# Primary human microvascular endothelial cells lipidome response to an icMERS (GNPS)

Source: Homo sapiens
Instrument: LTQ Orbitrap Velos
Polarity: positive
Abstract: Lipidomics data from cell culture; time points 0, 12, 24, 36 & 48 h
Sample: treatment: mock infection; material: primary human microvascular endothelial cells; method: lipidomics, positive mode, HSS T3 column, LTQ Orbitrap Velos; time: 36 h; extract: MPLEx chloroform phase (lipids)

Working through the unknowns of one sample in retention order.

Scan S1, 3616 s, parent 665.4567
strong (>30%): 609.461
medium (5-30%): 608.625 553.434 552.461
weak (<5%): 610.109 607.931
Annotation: Best ion formula, uncertain: C42H64O4P+. The selected precursor is its M+2 isotope peak.

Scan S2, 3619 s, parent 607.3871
strong (>30%): 495.264 [C30H40O4P+] 439.202 [C26H32O4P+]
medium (5-30%): 551.327 [C34H48O4P+ loss of C4H8]
weak (<5%): 607.389 [precursor] 383.140
Annotation: Ion C38H56O4P+, likely [M+H]+ of C38H55O4P; structure open.
Candidates for C38H55O4P [M+H]+, with the chance of each: CC(C)(C)c1ccc(OP(=O)(Oc2ccc(C(C)(C)C)cc2C(C)(C)C)Oc2ccc(C(C)(C)C)cc2C(C)(C)C)cc1 (in silico) 16% | (2-tert-butylphenyl) bis(2,4-ditert-butylphenyl) phosphate, CC(C)(C)c1ccc(OP(=O)(Oc2ccccc2C(C)(C)C)Oc2ccc(C(C)(C)C)cc2C(C)(C)C)c(C(C)(C)C)c1 4% | other 80%

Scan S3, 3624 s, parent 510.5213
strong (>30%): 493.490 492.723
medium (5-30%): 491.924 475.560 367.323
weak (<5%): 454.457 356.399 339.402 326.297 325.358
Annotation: Best ion formula, uncertain: C33H68NO2+.

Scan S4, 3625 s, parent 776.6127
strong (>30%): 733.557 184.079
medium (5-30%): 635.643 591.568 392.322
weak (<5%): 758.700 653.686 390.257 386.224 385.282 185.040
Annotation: Best ion formula, uncertain: C43H87NO8P+. This scan alone may not settle the call. Some main peaks are unassigned, so the spectrum may be mixed.

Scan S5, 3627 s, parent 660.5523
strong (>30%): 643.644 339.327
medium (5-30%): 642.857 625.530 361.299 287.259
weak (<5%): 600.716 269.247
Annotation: Composition C41H74NO5+; not identified further. This scan alone may not settle the call. Some main peaks are unassigned, so the spectrum may be mixed.

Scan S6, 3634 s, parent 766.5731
strong (>30%): 406.305 [C21H45NO4P+]
medium (5-30%): 748.595 625.586 378.332 361.237 [C22H33O4+]
weak (<5%): 406.976 392.212 184.133
Annotation: Best ion formula, uncertain: C44H81NO7P+.

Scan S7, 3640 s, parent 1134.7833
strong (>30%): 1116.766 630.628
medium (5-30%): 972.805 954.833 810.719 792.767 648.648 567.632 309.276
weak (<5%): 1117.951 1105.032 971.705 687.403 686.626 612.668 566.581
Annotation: Best ion formula, uncertain: C60H112NO18+.

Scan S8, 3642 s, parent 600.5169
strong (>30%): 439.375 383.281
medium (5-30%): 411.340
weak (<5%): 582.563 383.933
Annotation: Composition C35H70NO6+; not identified further. Some main peaks are unassigned, so the spectrum may be mixed.
